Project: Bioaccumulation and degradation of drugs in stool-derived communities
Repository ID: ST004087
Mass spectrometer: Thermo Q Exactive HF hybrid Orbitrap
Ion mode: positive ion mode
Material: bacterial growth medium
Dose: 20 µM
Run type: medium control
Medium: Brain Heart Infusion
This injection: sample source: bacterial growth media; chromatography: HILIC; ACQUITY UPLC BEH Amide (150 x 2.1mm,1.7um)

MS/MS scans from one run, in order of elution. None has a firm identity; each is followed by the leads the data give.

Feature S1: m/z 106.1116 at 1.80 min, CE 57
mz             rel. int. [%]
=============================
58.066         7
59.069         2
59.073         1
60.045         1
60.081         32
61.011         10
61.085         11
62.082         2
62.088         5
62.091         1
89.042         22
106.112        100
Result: Fragments with one fitting formula: 60.081 C3H10N+. No confident formula. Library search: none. The spectrum may be mixed.

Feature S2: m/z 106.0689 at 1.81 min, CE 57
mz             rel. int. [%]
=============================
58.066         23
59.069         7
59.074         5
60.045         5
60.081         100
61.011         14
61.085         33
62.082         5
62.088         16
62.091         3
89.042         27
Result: [M+H]+ of C4H11NS; best candidate, uncertain: 3-(Methylthio)propylamine, CSCCCN. (p = 0.50) The spectrum may be mixed.
Annotated peaks: 58.066 = C3H8N+ (CH4S lost) | 60.081 = C3H10N+ (CH2S lost) | 61.011 = C2H5S+ (C2H7N lost) | 89.042 = C4H9S+ (NH3 lost)
Chance of each structure for C4H11NS [M+H]+: 3-(Methylthio)propylamine, CSCCCN 50% | something else 50%

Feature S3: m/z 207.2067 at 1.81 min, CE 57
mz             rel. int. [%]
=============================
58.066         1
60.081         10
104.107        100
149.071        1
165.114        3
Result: Best ion formula, uncertain: C10H27N2O2+. (p = 0.66).
Annotated peaks: 60.081 = C3H10N+ | 104.107 = C5H14NO+
